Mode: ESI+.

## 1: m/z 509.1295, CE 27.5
(509.129,34.9)[precursor] (347.076,100.0)[C17H15O8+] (332.053,53.7)[C16H12O8+•]
(331.045,6.7)[C16H11O8+] (315.050,3.8) (304.058,4.0)
(303.050,5.1)[C15H11O7+] (289.034,6.0)[C14H9O7+] (258.053,2.6)
(233.045,2.1) (167.034,3.3) (153.018,2.1)
(97.029,2.1) (85.029,5.8)[C4H5O2+] (69.034,3.4)
Result: Tentatively COc1cc(-c2oc3c(OC)c(OC4OC(CO)C(O)C(O)C4O)cc(O)c3c(=O)c2O)ccc1O or a related isomer (C23H24O13, [M+H]+). Likely class: Flavonoids.

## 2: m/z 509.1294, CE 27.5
(347.076,100.0)[C17H15O8+] (332.053,37.0)[C16H12O8+•] (331.045,4.4)[C16H11O8+]
(317.029,7.7)[C15H9O8+] (289.035,4.0)[C14H9O7+] (286.047,2.3)
(261.040,3.0) (258.052,2.5) (161.060,2.1)
(153.018,3.1)
Result: Tentatively COc1cc(-c2oc3c(OC)c(OC4OC(CO)C(O)C(O)C4O)cc(O)c3c(=O)c2O)ccc1O or a related isomer (C23H24O13, [M+H]+). Likely class: Flavonoids.

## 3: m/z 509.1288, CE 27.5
(509.129,9.0)[precursor] (347.076,100.0)[C17H15O8+] (332.053,25.2)[C16H12O8+•]
(331.046,2.2) (317.029,39.2)[C15H9O8+] (289.034,6.4)[C14H9O7+]
(261.040,7.0)[C13H9O6+] (233.045,2.3) (177.055,4.7)[C10H9O3+]
(145.028,2.2) (121.029,2.4) (97.029,2.9)
(85.029,8.4)[C4H5O2+] (69.034,4.7)[C4H5O+]
Result: Tentatively COc1cc(-c2oc3c(OC)c(OC4OC(CO)C(O)C(O)C4O)cc(O)c3c(=O)c2O)ccc1O or a related isomer (C23H24O13, [M+H]+). Likely class: Flavonoids.

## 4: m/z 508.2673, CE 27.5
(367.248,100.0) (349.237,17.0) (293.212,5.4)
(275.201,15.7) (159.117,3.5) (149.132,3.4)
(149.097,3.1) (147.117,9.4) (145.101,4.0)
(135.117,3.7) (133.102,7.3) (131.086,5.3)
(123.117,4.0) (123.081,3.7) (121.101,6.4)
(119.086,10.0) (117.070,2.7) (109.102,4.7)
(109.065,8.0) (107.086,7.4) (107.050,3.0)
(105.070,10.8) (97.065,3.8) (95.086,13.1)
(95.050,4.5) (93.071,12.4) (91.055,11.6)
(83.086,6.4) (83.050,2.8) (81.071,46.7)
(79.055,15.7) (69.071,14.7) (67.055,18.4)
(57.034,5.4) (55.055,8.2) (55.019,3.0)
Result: Mass differences fit C2H8NO4P to 367.248. Small ions: 147.117 C11H15+, 133.102 C10H13+, 131.086 C10H11+, 121.101 C9H13+, 119.086 C9H11+, 109.065 C7H9O+, 107.086 C8H11+, 105.070 C8H9+, 95.086 C7H11+, 93.071 C7H9+, 91.055 C7H7+, 83.086 C6H11+, 81.071 C6H9+, 79.055 C6H7+. Ranked ion formulas (unconfirmed): C23H43NO9P+ 0.20.

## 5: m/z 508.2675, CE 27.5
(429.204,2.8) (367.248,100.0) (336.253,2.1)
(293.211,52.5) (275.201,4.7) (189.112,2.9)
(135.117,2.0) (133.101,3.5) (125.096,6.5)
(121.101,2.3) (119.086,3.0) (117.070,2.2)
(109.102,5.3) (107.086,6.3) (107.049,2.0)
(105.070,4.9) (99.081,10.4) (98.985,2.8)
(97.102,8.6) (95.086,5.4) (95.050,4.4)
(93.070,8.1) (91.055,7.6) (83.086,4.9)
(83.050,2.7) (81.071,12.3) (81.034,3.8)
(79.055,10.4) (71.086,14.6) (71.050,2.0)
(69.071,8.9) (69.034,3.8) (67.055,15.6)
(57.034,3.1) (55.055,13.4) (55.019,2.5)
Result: Mass differences fit C2H8NO4P to 367.248. Small ions: 125.096 C8H13O+, 109.102 C8H13+, 107.086 C8H11+, 99.081 C6H11O+, 97.102 C7H13+, 95.086 C7H11+, 93.070 C7H9+, 91.055 C7H7+, 81.071 C6H9+, 79.055 C6H7+. Ranked ion formulas (unconfirmed): C23H43NO9P+ 0.24.

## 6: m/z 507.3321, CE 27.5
(313.274,24.3)[C19H37O3+] (293.211,13.0) (275.201,32.7)[C18H27O2+]
(223.133,4.2)[C13H19O3+] (195.003,100.0) (176.992,3.8)
(163.112,4.2)[C11H15O+] (151.112,10.6)[C10H15O+] (149.096,3.6)
(147.117,4.0)[C11H15+] (145.102,3.7) (133.101,16.3)[C10H13+]
(131.086,3.4) (123.117,3.9) (121.101,3.7)
(119.086,8.5)[C9H11+] (109.102,14.4)[C8H13+] (109.065,6.9)[C7H9O+]
(107.086,8.7)[C8H11+] (107.049,3.6) (105.070,10.9)[C8H9+]
(95.086,13.9)[C7H11+] (95.050,6.8)[C6H7O+] (93.071,10.5)[C7H9+]
(91.055,11.7)[C7H7+] (85.102,5.7)[C6H13+] (83.086,8.3)[C6H11+]
(81.071,23.8)[C6H9+] (81.034,3.6) (79.055,7.8)[C6H7+]
(71.086,11.6)[C5H11+] (69.071,9.5)[C5H9+] (67.055,19.1)[C5H7+]
(57.071,17.6)[C4H9+] (57.034,4.8)[C3H5O+] (55.055,6.9)[C4H7+]
Result: Tentative composition C29H47O7+.

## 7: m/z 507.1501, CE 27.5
(507.150,3.4)[precursor] (345.097,100.0)[C18H17O7+] (330.073,49.8)[C17H14O7+•]
(329.066,12.4)[C17H13O7+] (315.050,9.7)[C16H11O7+] (301.071,3.3)
(287.055,7.6)[C15H11O6+] (259.060,4.6)[C14H11O5+]
Result: Tentatively COc1cc(-c2oc3cc(OC4OC(CO)C(O)C(O)C4O)cc(OC)c3c(=O)c2OC)ccc1O or a related isomer (C24H26O12, [M+H]+). Likely class: Flavonoids.

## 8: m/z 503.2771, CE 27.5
(503.275,41.0)[precursor] (405.300,65.6)[C25H41O4+ (loss of H3PO4)] (387.289,6.0)
(349.274,13.1)[C22H37O3+] (331.263,100.0)[C22H35O2+] (303.267,8.6)
(289.217,5.8)[C19H29O2+] (275.201,9.6)[C18H27O2+] (205.159,6.2)[C14H21O+]
(179.143,45.7)[C12H19O+] (177.127,6.3)[C12H17O+] (175.149,6.1)[C13H19+]
(173.021,10.3)[C3H10O6P+] (159.117,6.4)[C12H15+] (147.117,6.3)[C11H15+]
(145.101,7.1)[C11H13+] (135.080,19.6)[C9H11O+] (133.101,10.5)[C10H13+]
(123.081,33.0)[C8H11O+] (121.101,9.2)[C9H13+] (119.086,13.1)[C9H11+]
(109.101,9.4)[C8H13+] (109.065,17.2)[C7H9O+] (107.086,13.8)[C8H11+]
(105.070,11.0)[C8H9+] (98.985,69.5)[H4O4P+] (95.086,17.4)[C7H11+]
(93.070,14.6)[C7H9+] (91.055,8.6)[C7H7+] (83.086,5.6)[C6H11+]
(81.071,24.0)[C6H9+] (79.055,10.9)[C6H7+] (71.086,5.2)[C5H11+]
(69.071,10.9)[C5H9+] (67.055,21.8)[C5H7+] (55.055,11.3)[C4H7+]
Result: Tentative composition C25H44O8P+.

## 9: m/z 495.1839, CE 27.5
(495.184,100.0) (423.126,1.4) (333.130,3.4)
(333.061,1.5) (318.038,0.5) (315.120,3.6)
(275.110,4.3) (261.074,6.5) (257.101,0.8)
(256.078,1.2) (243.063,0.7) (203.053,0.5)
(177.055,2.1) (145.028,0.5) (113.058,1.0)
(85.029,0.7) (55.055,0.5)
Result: Mass differences fit C6H12O6 to 315.120. Small ions: 85.029 C4H5O2+.

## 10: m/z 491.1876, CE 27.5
(163.060,8.5)[C6H11O5+] (145.050,23.9)[C6H9O4+] (132.045,100.0)[C8H6NO+]
(127.039,11.6)[C6H7O3+] (123.044,15.7)[C7H7O2+] (109.029,2.9)
(97.029,11.2)[C5H5O2+] (95.050,4.0)[C6H7O+] (91.040,3.4)
(85.029,39.5)[C4H5O2+] (81.034,3.2) (69.034,6.3)[C4H5O+]
(61.029,4.2)[C2H5O2+]
Result: Tentatively Proteacin, N#CC(OC1OC(CO)C(O)C(O)C1O)c1ccc(OC2OC(CO)C(O)C(O)C2O)cc1 or a related isomer (C20H27NO12, [M+NH4]+).
Possible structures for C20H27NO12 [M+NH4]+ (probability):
25% Proteacin, N#CC(OC1OC(CO)C(O)C(O)C1O)c1ccc(OC2OC(CO)C(O)C(O)C2O)cc1
3% Dhurrin 6'-glucoside, N#CC(OC1OC(COC2OC(CO)C(O)C(O)C2O)C(O)C(O)C1O)c1ccc(O)cc1
72% something else

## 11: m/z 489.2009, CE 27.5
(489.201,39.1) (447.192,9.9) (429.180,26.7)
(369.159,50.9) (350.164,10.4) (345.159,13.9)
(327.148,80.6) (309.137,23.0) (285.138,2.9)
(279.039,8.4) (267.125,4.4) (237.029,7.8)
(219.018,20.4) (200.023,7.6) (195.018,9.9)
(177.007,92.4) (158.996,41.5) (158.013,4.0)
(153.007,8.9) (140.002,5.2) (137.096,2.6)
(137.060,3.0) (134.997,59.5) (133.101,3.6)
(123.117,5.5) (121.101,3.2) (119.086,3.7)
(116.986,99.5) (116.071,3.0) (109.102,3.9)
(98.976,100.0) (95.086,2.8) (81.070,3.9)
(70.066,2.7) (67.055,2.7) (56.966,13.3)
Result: Mass differences fit C2H4O2 to 429.180, C6H10O5 to 327.148, C6H12O6 to 309.137. Small ions: 123.117 C9H15+.

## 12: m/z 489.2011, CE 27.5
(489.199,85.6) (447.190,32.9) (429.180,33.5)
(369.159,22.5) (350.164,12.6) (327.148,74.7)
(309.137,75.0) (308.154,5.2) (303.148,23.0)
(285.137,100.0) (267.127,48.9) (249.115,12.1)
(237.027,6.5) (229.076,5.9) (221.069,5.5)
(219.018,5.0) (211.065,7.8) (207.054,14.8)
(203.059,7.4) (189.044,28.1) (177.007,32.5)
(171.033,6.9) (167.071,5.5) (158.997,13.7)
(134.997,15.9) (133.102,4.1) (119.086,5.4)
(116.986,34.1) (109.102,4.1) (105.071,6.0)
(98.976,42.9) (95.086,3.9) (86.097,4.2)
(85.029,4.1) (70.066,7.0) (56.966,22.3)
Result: Mass differences fit C2H2O to 447.190, C2H4O2 to 429.180, C6H10O5 to 327.148, C6H12O6 to 309.137. Small ions: 167.071 C9H11O3+, 119.086 C9H11+, 105.071 C8H9+.

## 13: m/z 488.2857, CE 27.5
(453.249,67.4)[C24H37O8+ (loss of H2O + NH3)] (435.239,76.7)[C24H35O7+ (loss of 2 H2O + NH3)] (417.227,100.0)[C24H33O6+ (loss of H9NO3)]
(399.215,29.6) (381.199,10.1) (367.182,8.8)
(365.655,9.5) (365.155,8.8) (287.128,9.8)
(193.124,8.8)[C12H17O2+] (145.101,17.0)[C11H13+] (133.101,10.1)[C10H13+]
(131.086,10.6)[C10H11+] (121.102,11.5)[C9H13+] (119.086,12.0)[C9H11+]
(113.096,13.4)[C7H13O+] (109.028,8.8)[C6H5O2+] (107.086,12.3)[C8H11+]
(107.049,10.4)[C7H7O+] (105.070,21.9)[C8H9+] (97.029,11.6)[C5H5O2+]
(95.086,24.9)[C7H11+] (95.050,10.7)[C6H7O+] (93.071,19.8)[C7H9+]
(91.055,20.7)[C7H7+] (85.102,22.8)[C6H13+] (85.029,19.5)[C4H5O2+]
(81.071,23.0)[C6H9+] (81.034,14.7)[C5H5O+] (79.055,25.6)[C6H7+]
(69.071,12.5)[C5H9+] (69.034,15.5)[C4H5O+] (67.055,41.9)[C5H7+]
(61.029,15.3)[C2H5O2+] (57.071,9.2)[C4H9+] (55.055,15.7)[C4H7+]
Result: Ion C24H42NO9+, likely [M+NH4]+ of C24H38O9; structure open.

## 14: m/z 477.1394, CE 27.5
(477.140,14.7)[precursor] (315.086,100.0)[C17H15O6+] (300.063,50.2)[C16H12O6+•]
(299.055,10.6)[C16H11O6+] (272.068,3.7) (271.060,5.3)[C15H11O5+]
(257.044,4.6)[C14H9O5+] (229.050,2.9) (69.963,2.1)
Result: [M+H]+ of C23H24O11; probably cirsimarin, COc1cc2oc(-c3ccc(OC4OC(CO)C(O)C(O)C4O)cc3)cc(=O)c2c(O)c1OC or a near isomer. Likely class: Flavonoids.

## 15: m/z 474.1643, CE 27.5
(145.049,3.9) (127.040,2.2) (115.076,8.9)[C6H11O2+]
(97.065,4.5)[C6H9O+] (97.029,2.0) (85.029,5.6)[C4H5O2+]
(70.041,100.0)
Result: Tentative composition C20H29ClN3O8+.
Possible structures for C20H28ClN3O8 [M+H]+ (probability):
14% CC(C)(CO)C(OC1OC(CO)C(O)C(O)C1O)C(Oc1ccc(Cl)cc1)n1cncn1 (in silico)
7% CC(C)(COC1OC(CO)C(O)C(O)C1O)C(O)C(Oc1ccc(Cl)cc1)n1cncn1
79% something else

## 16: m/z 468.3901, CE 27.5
(451.364,11.1)[C24H51O7+ (loss of NH3)] (443.231,2.1) (317.127,2.4)
(313.274,2.4) (297.191,4.6)[C13H29O7+] (285.101,3.9)
(283.175,7.1)[C12H27O7+] (279.181,2.7) (267.091,3.4)
(257.247,6.7)[C16H33O2+] (239.149,30.5)[C10H23O6+] (221.139,7.9)
(213.221,12.9)[C14H29O+] (177.112,11.3) (155.180,12.8)[C11H23+]
(147.044,2.6) (133.086,63.2) (130.086,2.0)
(113.133,5.5)[C8H17+] (110.105,3.0) (109.102,5.8)[C8H13+]
(107.071,3.0) (103.076,5.9)[C5H11O2+] (99.117,13.6)[C7H15+]
(95.086,2.4) (89.060,54.4) (87.045,4.4)[C4H7O2+]
(85.102,60.5)[C6H13+] (83.086,3.1) (81.070,2.1)
(79.055,2.0) (71.086,70.8)[C5H11+] (67.055,8.4)[C5H7+]
(59.050,13.4)[C3H7O+] (57.071,100.0)[C4H9+] (55.055,3.3)
Result: Tentatively Hexaethylene glycol monododecyl ether, CCCCCCCCCCCCOCCOCCOCCOCCOCCOCCO or a related isomer (C24H50O7, [M+NH4]+). Likely class: Organooxygen compounds.
Possible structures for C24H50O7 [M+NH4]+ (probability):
54% Hexaethylene glycol monododecyl ether, CCCCCCCCCCCCOCCOCCOCCOCCOCCOCCO
46% something else

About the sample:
Organism listed for the study: Macadamia ternifolia
Instrument: Q Exactive
Data set: Reference metabolome of Macadamia ternifolia, several tissues, redundant spectra removed
